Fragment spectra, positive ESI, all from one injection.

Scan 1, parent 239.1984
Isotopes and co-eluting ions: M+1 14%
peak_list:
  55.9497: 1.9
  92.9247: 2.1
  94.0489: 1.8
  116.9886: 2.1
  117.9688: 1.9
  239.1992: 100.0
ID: Best ion formula, uncertain: C13H28NaO2+. Another ion of the same compound would help confirm this. RT = 0.6 min Collision energy 35.

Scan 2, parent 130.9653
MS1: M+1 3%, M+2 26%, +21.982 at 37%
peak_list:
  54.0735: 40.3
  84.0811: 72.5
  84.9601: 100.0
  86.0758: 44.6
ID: Reads as inorganic or metal-containing ion. This scan alone may not settle the call. RT = 0.6 min Collision energy 35.

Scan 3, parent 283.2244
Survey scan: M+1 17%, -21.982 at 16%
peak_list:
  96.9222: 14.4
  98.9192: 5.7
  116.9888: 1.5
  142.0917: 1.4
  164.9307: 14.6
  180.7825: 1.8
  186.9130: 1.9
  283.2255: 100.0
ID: Composition C15H32NaO3+; not identified further. Another ion of the same compound would help confirm this. RT = 0.6 min Collision energy 35.

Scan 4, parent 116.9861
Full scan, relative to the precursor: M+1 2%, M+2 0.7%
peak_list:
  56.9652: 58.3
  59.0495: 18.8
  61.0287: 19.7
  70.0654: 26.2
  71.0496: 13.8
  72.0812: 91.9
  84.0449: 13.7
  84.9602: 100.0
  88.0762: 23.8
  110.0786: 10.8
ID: Probably not a sample metabolite as such: calcium adduct ion, CaC2H5O3+. RT = 0.6 min Collision energy 35.

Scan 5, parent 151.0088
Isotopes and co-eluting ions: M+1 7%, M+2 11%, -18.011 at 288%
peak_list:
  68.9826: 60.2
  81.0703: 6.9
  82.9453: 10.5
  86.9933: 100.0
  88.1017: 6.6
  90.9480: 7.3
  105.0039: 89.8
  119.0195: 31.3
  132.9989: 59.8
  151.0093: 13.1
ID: Probably not a sample metabolite as such: magnesium adduct ion, MgC3H6NO3Na+. RT = 0.6 min Collision energy 35.

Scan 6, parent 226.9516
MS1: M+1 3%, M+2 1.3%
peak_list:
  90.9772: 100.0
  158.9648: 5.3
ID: Probably not a sample metabolite as such: salt cluster ion, C3H3O6Na4+. RT = 0.6 min Collision energy 35.

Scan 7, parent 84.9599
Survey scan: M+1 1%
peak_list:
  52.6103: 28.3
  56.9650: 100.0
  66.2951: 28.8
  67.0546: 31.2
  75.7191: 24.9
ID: Reads as inorganic or metal-containing ion. RT = 0.6 min Collision energy 35.

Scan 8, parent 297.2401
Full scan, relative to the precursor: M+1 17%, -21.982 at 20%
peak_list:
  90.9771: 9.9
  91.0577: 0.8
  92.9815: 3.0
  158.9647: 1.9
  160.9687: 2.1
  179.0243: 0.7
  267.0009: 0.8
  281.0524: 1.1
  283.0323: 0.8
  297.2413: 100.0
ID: Composition C16H34NaO3+; not identified further. Another ion of the same compound would help confirm this. RT = 0.6 min Collision energy 35.

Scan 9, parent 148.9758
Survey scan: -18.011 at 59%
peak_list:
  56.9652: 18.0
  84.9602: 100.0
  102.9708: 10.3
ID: Reads as inorganic or metal-containing ion. RT = 0.6 min Collision energy 35.

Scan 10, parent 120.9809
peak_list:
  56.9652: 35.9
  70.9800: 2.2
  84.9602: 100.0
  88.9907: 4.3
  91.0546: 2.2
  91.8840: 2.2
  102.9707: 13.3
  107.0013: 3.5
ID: Reads as inorganic or metal-containing ion. The spectrum may be mixed. RT = 0.6 min Collision energy 35.

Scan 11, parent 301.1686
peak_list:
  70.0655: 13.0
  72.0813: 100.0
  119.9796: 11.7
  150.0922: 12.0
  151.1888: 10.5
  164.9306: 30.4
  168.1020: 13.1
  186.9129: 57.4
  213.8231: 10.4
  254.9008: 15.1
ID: Fragments with one fitting formula: 150.0922 C9H12NO+, 72.0813 C4H10N+, 70.0655 C4H8N+. No confident formula. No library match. The spectrum may be mixed. RT = 0.6 min Collision energy 35.

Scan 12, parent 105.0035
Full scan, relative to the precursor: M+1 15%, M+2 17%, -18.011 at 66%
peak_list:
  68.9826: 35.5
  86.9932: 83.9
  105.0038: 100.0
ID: Probably not a sample metabolite as such: magnesium adduct ion, MgCH5O4+. RT = 0.6 min Collision energy 35.

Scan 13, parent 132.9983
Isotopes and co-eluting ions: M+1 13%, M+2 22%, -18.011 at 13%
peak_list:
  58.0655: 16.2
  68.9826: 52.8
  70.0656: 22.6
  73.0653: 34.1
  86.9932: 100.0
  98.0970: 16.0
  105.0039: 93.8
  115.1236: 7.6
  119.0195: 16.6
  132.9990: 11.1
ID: Probably not a sample metabolite as such: magnesium adduct ion, MgC2H5O5+. RT = 0.6 min Collision energy 35.

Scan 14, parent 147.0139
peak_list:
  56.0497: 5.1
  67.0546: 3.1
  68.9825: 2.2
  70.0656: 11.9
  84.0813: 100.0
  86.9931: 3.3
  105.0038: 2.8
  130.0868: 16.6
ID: No confident formula. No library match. The spectrum may be mixed. RT = 0.6 min Collision energy 35.

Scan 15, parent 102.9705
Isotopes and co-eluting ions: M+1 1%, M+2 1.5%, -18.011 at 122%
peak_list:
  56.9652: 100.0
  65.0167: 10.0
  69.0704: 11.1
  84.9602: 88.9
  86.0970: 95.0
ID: Reads as inorganic or metal-containing ion. RT = 0.6 min Collision energy 35.

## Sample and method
Sample origin: Vibrio cholerae
Acquired on: Thermo Fusion Orbitrap
Strain: N16961 background
Method: rp pos
Material: bacterial cells
Data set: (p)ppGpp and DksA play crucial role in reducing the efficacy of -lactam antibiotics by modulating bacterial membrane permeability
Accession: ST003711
